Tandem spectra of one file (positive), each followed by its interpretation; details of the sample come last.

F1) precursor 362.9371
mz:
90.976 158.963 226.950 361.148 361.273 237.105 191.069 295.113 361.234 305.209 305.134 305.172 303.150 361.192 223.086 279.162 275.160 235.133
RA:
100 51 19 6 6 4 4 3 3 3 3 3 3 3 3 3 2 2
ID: Likely inorganic or metal-containing ion. Eluted at 766 s.

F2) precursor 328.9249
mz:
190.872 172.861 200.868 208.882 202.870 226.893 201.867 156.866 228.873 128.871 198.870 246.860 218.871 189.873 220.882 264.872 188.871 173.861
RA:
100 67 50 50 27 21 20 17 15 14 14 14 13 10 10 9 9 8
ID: Likely inorganic or metal-containing ion. Eluted at 809 s.

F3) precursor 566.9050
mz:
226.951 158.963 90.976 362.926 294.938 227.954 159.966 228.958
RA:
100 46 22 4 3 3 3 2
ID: Likely inorganic or metal-containing ion. Eluted at 790 s.

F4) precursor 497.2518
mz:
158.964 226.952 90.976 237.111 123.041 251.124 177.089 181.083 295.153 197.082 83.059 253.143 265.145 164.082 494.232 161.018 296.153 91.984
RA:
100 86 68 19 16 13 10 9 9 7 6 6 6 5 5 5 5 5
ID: Likely magnesium adduct ion: MgC18H39N3O11+. Eluted at 771 s.

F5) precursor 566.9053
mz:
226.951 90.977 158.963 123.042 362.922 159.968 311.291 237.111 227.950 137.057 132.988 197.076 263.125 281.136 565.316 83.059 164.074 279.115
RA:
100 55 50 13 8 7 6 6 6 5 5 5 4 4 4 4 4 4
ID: Likely inorganic or metal-containing ion. Eluted at 740 s.

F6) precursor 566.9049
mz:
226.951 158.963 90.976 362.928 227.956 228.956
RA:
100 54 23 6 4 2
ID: Likely inorganic or metal-containing ion. Eluted at 792 s.

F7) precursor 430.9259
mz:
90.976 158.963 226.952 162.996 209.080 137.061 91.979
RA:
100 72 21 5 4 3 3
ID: Likely inorganic or metal-containing ion. Eluted at 738 s.

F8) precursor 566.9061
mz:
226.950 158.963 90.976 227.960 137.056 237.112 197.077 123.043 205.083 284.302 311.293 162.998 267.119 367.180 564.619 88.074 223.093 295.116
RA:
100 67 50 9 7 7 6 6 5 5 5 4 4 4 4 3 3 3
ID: Likely inorganic or metal-containing ion. Eluted at 772 s.

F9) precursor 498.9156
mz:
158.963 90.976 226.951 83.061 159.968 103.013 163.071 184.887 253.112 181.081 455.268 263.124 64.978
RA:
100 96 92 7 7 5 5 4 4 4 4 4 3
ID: Likely inorganic or metal-containing ion. Eluted at 787 s.

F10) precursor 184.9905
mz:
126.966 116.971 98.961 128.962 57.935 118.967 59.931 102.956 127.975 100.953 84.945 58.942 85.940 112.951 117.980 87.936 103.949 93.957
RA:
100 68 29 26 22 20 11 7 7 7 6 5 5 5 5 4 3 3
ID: Likely inorganic or metal-containing ion. Eluted at 797 s.

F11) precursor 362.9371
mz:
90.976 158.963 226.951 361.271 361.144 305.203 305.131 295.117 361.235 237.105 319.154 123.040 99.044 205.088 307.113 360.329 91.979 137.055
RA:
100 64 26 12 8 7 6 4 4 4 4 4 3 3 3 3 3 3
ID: Likely inorganic or metal-containing ion. Eluted at 733 s.

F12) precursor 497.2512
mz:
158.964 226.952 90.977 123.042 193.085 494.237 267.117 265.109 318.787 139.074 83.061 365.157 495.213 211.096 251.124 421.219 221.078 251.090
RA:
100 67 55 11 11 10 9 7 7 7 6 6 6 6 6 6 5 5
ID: Likely magnesium adduct ion: MgC18H39N3O11+. Eluted at 755 s.

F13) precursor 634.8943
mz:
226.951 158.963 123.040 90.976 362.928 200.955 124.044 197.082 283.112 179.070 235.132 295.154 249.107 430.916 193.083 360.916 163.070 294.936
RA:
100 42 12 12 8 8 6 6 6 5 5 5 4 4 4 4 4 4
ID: Likely inorganic or metal-containing ion. Eluted at 739 s.

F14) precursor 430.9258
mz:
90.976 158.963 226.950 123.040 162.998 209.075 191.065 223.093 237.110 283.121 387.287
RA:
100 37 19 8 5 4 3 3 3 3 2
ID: Likely inorganic or metal-containing ion. Eluted at 768 s.

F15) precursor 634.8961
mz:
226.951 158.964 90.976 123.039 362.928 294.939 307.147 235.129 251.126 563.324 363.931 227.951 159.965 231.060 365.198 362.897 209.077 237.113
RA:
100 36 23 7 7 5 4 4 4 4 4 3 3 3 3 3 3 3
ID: Likely inorganic or metal-containing ion. Eluted at 771 s.

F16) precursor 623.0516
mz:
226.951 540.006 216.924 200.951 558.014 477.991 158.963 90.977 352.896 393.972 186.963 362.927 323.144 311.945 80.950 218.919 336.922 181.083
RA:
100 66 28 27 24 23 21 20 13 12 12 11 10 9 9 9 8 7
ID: Likely inorganic or metal-containing ion. This scan alone may not settle the call. Eluted at 787 s.

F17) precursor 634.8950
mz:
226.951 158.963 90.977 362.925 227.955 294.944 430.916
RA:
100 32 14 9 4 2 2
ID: Likely inorganic or metal-containing ion. Eluted at 792 s.

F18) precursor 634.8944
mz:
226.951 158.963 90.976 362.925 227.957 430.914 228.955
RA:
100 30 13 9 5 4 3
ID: Likely inorganic or metal-containing ion. Eluted at 790 s.

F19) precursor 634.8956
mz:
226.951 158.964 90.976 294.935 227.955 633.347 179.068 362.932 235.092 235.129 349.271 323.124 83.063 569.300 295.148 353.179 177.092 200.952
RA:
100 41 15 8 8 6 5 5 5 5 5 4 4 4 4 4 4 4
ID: Likely inorganic or metal-containing ion. Eluted at 741 s.

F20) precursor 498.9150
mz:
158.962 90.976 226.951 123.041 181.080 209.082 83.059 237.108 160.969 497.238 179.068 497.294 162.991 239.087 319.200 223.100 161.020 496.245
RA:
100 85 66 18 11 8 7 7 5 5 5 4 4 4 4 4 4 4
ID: Likely inorganic or metal-containing ion. Eluted at 756 s.

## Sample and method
Organism or sample type: Homo sapiens
MS platform: maXis
Study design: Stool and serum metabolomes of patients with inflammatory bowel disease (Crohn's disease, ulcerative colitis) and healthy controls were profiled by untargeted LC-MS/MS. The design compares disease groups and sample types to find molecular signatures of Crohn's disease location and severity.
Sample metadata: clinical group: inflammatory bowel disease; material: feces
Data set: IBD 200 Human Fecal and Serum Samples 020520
